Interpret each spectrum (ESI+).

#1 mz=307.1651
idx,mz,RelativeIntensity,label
1,133.100,7,C10H13+
2,136.076,20,C8H10NO+
3,138.091,32,C8H12NO+
4,152.071,20,C8H10NO2+
5,157.101,6,C12H13+
6,159.080,9,C11H11O+
7,159.116,8,C12H15+
8,161.096,7,C11H13O+
9,164.071,100,C9H10NO2+
10,173.096,9,C12H13O+
11,182.082,16,C9H12NO3+
12,187.111,8,C13H15O+
13,201.091,7,C13H13O2+
14,201.127,6,C14H17O+
15,215.106,9,C14H15O2+
16,219.101,6,
17,229.122,6,C15H17O2+
18,243.101,9,C15H15O3+
19,243.138,9,
20,247.132,6,
21,261.103,22,
22,261.146,7,
Annotation: The ion is C16H23N2O4+. A better scan would help confirm this. (p = 0.97). Eluted at 243 s.

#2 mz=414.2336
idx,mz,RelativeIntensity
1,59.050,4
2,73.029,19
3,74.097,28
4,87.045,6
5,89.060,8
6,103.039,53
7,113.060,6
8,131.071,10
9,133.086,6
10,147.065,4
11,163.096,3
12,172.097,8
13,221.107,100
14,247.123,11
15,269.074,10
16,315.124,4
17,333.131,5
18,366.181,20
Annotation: Small ions: 172.097 C8H14NO3+, 133.086 C6H13O3+, 131.071 C6H11O3+, 113.060 C6H9O2+, 103.039 C4H7O3+, 89.060 C4H9O2+, 73.029 C3H5O2+. Eluted at 244 s.

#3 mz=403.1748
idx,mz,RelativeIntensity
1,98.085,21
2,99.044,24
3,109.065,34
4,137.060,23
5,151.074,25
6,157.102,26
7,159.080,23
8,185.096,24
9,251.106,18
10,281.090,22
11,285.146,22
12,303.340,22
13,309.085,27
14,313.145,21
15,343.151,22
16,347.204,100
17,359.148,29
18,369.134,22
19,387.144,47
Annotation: Best ion formula, uncertain: C22H27O7+. Eluted at 254 s.

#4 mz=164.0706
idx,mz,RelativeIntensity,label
1,105.070,100,C8H9+
2,122.097,20,
3,136.076,32,C8H10NO+
4,140.982,6,
5,164.069,11,precursor
Annotation: The ion is C9H10NO2+. A better scan would help confirm this. (p = 0.97). Eluted at 258 s.

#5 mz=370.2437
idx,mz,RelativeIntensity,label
1,59.050,7,C3H7O+
2,69.071,14,C5H9+
3,73.029,10,C3H5O2+
4,74.093,6,
5,74.097,39,
6,89.060,13,C4H9O2+
7,97.065,5,C6H9O+
8,103.040,6,C4H7O3+
9,113.060,7,C6H9O2+
10,123.044,5,C7H7O2+
11,133.086,5,C6H13O3+
12,141.091,100,C8H13O2+
13,159.102,4,C8H15O3+
14,201.128,5,C14H17O+
15,246.000,4,
16,247.097,4,
17,271.164,4,
18,289.108,5,
19,289.142,7,
20,317.138,7,
21,335.110,8,
22,335.150,8,
Annotation: The ion is C16H36NO8+. A better scan would help confirm this. (p = 0.93). Eluted at 282 s.

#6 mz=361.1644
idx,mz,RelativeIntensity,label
1,95.049,12,C6H7O+
2,135.080,14,C9H11O+
3,157.101,15,C12H13+
4,161.060,100,C10H9O2+
5,183.116,13,C14H15+
6,203.107,13,C13H15O2+
7,213.090,17,
8,227.106,14,
9,227.142,12,
10,241.122,20,C16H17O2+
11,241.157,12,
12,255.102,13,C16H15O3+
13,255.137,19,
14,269.120,12,
15,269.153,16,C18H21O2+
16,279.136,13,
17,297.085,18,
18,297.148,15,C19H21O3+
19,301.145,13,C18H21O4+
20,315.158,16,
21,325.143,12,C20H21O4+
22,343.157,17,
Annotation: [M+H]+ of C20H24O6; best candidate, uncertain: Triptolide, CC(C)C12OC1C1OC13C1(C)CCC4=C(COC4=O)C1CC1OC13C2O. (p = 0.63). Eluted at 284 s.
Ranked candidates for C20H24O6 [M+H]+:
Triptolide, CC(C)C12OC1C1OC13C1(C)CCC4=C(COC4=O)C1CC1OC13C2O 0.63
C=C1CCC2C(=C)C(=O)OC2C=C(C)CC2C=C(CCC1OO)C(=O)O2 0.05
something else 0.32

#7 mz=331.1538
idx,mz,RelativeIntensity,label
1,107.086,35,C8H11+
2,121.065,37,C8H9O+
3,145.101,33,C11H13+
4,157.101,38,C12H13+
5,159.080,54,C11H11O+
6,161.096,34,C11H13O+
7,169.101,36,C13H13+
8,173.096,81,C12H13O+
9,183.116,51,C14H15+
10,197.096,32,C14H13O+
11,197.132,40,
12,211.111,38,
13,215.106,48,C14H15O2+
14,225.127,58,
15,229.121,33,
16,239.142,33,
17,243.137,42,
18,267.137,41,
19,285.148,73,C18H21O3+
20,285.184,34,
21,313.143,100,
22,331.155,58,precursor
Annotation: The ion is C19H23O5+. (p = 1.00). Eluted at 290 s.

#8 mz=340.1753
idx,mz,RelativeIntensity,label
1,55.055,21,C4H7+
2,74.097,19,
3,83.086,57,C6H11+
4,89.060,13,C4H9O2+
5,103.039,10,C4H7O3+
6,113.060,4,C6H9O2+
7,126.091,100,
8,131.070,4,
9,131.085,5,
10,177.112,6,C8H17O4+
11,212.128,6,C11H18NO3+
12,238.132,4,
13,248.776,5,
14,259.134,6,
15,277.144,5,C16H21O4+
16,303.352,4,
17,305.138,7,
Annotation: Best ion formula, uncertain: C17H26NO6+. Another ion of the same compound would help confirm this. (p = 0.83). Eluted at 299 s.

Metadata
Source given for the study: environmental samples
Acquired on: Q Exactive HF
Preparation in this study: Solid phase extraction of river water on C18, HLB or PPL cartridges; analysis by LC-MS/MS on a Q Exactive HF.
Extract: C18 solid phase extraction
Material: river water dissolved organic matter
Project: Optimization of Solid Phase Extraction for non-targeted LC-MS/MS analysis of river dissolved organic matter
